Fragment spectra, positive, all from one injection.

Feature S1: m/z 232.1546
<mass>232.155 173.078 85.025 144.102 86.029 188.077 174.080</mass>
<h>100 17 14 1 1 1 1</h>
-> The ion is C11H22NO4+. A better scan would help confirm this. Elutes at 1.0 min.

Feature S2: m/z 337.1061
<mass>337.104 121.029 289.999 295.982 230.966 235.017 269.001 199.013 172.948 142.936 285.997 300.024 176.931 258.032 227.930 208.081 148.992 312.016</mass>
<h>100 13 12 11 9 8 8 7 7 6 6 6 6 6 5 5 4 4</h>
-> The ion is C18H18NaO5+. Another ion of the same compound would help confirm this. Elutes at 1.0 min.

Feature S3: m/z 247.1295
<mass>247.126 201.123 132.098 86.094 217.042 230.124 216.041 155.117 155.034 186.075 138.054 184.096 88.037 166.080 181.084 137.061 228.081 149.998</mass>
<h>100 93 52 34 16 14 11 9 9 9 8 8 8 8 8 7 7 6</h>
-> Ion formula probably C10H19N2O5+. A better scan would help confirm this. Elutes at 1.1 min.

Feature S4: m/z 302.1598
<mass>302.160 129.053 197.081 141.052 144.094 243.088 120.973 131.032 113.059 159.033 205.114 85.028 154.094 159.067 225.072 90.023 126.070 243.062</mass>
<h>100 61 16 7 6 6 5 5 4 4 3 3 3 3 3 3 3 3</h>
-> Candidate ion formulas, none certain: C14H24NO6+, score 0.52. Assuming C14H24NO6+: peaks explained: 197.081 C10H13O4+, 131.032 C5H7O4+, 129.053 C6H9O3+, 113.059 C6H9O2+, 85.028 C4H5O2+. Elutes at 1.1 min.

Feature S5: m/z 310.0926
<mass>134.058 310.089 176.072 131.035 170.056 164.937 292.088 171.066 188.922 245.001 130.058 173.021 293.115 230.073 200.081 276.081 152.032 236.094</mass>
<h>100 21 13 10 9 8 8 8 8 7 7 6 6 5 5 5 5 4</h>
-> Ion formula probably C14H16NO7+. A better scan would help confirm this. Elutes at 1.1 min.
Peak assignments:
131.035: C8H5NO+•
134.058: C8H8NO+
310.089: C14H16NO7+ (precursor)

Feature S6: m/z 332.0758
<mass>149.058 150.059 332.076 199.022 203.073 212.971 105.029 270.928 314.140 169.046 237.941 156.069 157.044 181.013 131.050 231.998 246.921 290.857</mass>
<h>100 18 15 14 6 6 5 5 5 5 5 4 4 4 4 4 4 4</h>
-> Ion formula probably C14H15NNaO7+. Another ion of the same compound would help confirm this. Elutes at 1.2 min.

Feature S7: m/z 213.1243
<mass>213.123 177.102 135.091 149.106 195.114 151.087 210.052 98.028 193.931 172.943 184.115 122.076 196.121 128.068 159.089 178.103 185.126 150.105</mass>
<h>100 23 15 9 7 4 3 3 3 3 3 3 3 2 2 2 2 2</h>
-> Ion formula probably C10H17N2O3+. The call may need more than this one scan. Elutes at 1.2 min.
Possible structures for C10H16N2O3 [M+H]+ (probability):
Cc1cnc(C)c(CC(O)C(O)CO)n1 (in silico): 0.05
4-(5,6-dimethylpyrazin-2-yl)butane-1,2,3-triol, Cc1ncc(CC(O)C(O)CO)nc1C: 0.05
Cc1cnc(CC(O)C(O)CO)c(C)n1 (in silico): 0.03
none of these: 0.87
Peak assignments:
135.091: C8H11N2+ (C2H6O3 lost)
149.106: C9H13N2+ (CH2O2 + H2O lost)
177.102: C10H13N2O+ (2 H2O lost)
213.123: C10H17N2O3+ (precursor)

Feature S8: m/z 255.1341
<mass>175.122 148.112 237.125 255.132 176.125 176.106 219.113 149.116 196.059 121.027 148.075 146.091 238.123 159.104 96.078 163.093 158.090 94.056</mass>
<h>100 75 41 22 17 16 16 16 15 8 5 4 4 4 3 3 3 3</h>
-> [M+H]+ of C12H18N2O4; best candidate, uncertain: pyrraline, NC(CCCCn1c(C=O)ccc1CO)C(=O)O. Elutes at 1.2 min.
Possible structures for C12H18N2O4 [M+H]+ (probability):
pyrraline, NC(CCCCn1c(C=O)ccc1CO)C(=O)O: 0.64
NCCCCC(C(=O)O)n1c(C=O)ccc1CO (in silico): 0.03
none of these: 0.33
Peak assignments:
121.027: C7H5O2+
148.075: C9H10NO+
148.112: C10H14N+
175.122: C11H15N2+ (CH4O4 lost)
176.106: C11H14NO+ (CH5NO3 lost)
196.059: C9H10NO4+ (C3H9N lost)
255.132: C12H19N2O4+ (precursor)

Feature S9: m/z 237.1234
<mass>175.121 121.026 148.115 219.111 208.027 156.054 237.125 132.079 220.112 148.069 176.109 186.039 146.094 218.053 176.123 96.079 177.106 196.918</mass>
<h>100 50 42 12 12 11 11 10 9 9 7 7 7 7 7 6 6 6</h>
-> The ion is C12H17N2O3+. Elutes at 1.2 min.

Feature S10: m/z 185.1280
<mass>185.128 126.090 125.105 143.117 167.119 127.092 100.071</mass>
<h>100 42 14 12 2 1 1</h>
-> Ion formula probably C9H17N2O2+. A better scan would help confirm this. Elutes at 1.3 min.

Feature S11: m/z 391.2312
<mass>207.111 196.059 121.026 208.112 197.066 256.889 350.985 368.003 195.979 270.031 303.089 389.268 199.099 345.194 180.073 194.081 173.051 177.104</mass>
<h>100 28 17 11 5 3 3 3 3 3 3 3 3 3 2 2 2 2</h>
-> Ion formula probably C18H32N4NaO4+. Elutes at 1.3 min.
Peak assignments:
121.026: C5H6NaO2+
196.059: C9H10NO4+
207.111: C11H15N2O2+

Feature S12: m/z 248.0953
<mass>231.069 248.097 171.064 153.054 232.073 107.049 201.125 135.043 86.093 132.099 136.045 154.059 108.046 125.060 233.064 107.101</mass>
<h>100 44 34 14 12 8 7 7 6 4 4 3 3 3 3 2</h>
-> Ion formula probably C10H18NO4S+. A better scan would help confirm this. Elutes at 1.3 min.
Peak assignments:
107.049: C7H7O+
135.043: C8H7O2+
153.054: C8H9O3+ (C2H9NOS lost)
171.064: C8H11O4+ (C2H7NS lost)
231.069: C10H15O4S+ (NH3 lost)
248.097: C10H18NO4S+ (precursor)

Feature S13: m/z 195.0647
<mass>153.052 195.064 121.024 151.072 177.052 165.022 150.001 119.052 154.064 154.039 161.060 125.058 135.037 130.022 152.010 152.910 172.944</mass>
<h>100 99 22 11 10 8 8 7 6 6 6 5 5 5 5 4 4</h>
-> The ion is C10H11O4+. A better scan would help confirm this. Elutes at 1.3 min.

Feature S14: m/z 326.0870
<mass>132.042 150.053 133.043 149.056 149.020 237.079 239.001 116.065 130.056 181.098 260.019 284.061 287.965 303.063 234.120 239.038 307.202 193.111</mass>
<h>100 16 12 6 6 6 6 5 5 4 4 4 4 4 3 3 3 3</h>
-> Ion formula probably C14H16NO8+. A better scan would help confirm this. Elutes at 1.4 min.

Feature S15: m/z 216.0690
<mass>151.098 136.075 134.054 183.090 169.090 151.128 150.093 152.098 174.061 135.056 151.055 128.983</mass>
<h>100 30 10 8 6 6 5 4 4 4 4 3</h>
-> Ion formula probably C9H14NO3S+. The call may need more than this one scan. Elutes at 1.5 min.
Peak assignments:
136.075: C8H10NO+ (CH4O2S lost)
151.098: C9H13NO+•

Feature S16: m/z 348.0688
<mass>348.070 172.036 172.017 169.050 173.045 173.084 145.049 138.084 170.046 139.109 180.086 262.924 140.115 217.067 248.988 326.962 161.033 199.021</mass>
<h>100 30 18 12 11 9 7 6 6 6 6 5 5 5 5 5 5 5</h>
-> Losses from the precursor: C6H8O6 to 172.036. Elutes at 1.5 min.

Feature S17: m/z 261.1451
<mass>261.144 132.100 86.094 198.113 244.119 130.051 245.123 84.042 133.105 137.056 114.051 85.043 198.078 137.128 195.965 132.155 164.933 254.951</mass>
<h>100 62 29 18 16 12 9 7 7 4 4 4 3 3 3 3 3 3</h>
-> The ion is C11H21N2O5+. A better scan would help confirm this. Elutes at 1.5 min.

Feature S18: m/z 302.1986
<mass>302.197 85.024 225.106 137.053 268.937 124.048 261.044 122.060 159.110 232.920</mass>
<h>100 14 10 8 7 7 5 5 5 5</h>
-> Ion formula probably C15H28NO5+. A better scan would help confirm this. Elutes at 1.7 min.

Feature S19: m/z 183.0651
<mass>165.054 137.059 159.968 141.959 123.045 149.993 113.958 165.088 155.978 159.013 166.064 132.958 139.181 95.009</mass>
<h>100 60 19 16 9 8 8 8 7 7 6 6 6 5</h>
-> C9H11O4+; most likely C9H10O4 as [M+H]+. No structure assigned. A better scan would help confirm this. Elutes at 1.8 min.
Possible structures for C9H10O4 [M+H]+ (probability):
3,5-Dihydroxyphenylpropionoic acid, O=C(O)CCc1cc(O)cc(O)c1: 0.30
Dihydrocaffeic acid, O=C(O)CCc1ccc(O)c(O)c1: 0.05
none of these: 0.65
Peak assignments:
137.059: C8H9O2+ (CH2O2 lost)
165.054: C9H9O3+ (H2O lost)

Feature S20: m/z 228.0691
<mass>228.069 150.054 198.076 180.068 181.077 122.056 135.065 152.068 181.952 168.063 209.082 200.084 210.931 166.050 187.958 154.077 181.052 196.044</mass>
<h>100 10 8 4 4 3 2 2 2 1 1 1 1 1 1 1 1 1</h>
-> Ion formula probably C10H14NO3S+. Elutes at 1.9 min.

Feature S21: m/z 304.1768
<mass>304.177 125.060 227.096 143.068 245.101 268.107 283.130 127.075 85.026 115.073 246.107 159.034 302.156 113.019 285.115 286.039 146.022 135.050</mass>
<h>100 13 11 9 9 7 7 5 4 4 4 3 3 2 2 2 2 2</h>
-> Losses from the precursor: C3H9N to 245.101. By mass alone: 125.060 C7H9O2+. Elutes at 1.9 min.

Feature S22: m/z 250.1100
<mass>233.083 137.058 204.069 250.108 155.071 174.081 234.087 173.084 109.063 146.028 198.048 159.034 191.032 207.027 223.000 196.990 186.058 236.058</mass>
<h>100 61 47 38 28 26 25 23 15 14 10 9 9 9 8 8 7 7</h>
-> Losses from the precursor: NH3 to 233.083. Elutes at 2.0 min.

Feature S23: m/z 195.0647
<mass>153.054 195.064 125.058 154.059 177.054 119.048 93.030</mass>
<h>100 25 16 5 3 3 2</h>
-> Tentatively Vanillin acetate, COc1cc(C=O)ccc1OC(C)=O or a related isomer (C10H10O4, [M+H]+). Elutes at 2.0 min.
Possible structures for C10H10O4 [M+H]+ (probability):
Vanillin acetate, COc1cc(C=O)ccc1OC(C)=O: 0.22
none of these: 0.78
Peak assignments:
125.058: C7H9O2+ (C3H2O2 lost)
153.054: C8H9O3+ (C2H2O lost)
195.064: C10H11O4+ (precursor)

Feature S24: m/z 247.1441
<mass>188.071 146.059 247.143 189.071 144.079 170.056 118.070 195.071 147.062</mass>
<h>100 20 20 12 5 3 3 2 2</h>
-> Ion formula probably C14H19N2O2+. A better scan would help confirm this. Elutes at 2.0 min.
Peak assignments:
146.059: C9H8NO+
188.071: C11H10NO2+ (C3H9N lost)
247.143: C14H19N2O2+ (precursor)

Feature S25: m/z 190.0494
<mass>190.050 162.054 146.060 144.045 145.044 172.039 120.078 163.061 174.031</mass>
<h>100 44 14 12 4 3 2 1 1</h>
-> [M+H]+ of C10H7NO3, probably Kynurenic acid, O=C(O)c1cc(=O)c2ccccc2[nH]1. Likely class: Quinolines and derivatives. Elutes at 2.0 min.
Possible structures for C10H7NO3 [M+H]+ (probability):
Kynurenic acid, O=C(O)c1cc(=O)c2ccccc2[nH]1: 0.76
8-hydroxy-2-quinolinecarboxylic acid, O=C(O)c1ccc2cccc(O)c2n1: 0.05
none of these: 0.19
Peak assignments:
144.045: C9H6NO+ (CH2O2 lost)
146.060: C9H8NO+ (CO2 lost)
162.054: C9H8NO2+ (CO lost)
172.039: C10H6NO2+ (H2O lost)
190.050: C10H8NO3+ (precursor)

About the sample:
Source: Homo sapiens
Instrument: maXis
Study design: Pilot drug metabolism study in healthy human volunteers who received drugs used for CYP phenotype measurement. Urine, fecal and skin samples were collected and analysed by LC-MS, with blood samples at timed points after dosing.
This injection: clinical group: healthy; material: urine
Data set: DrugMetabolism
Tags: fecal, urine, skin, healthy subjects, drug metabolism
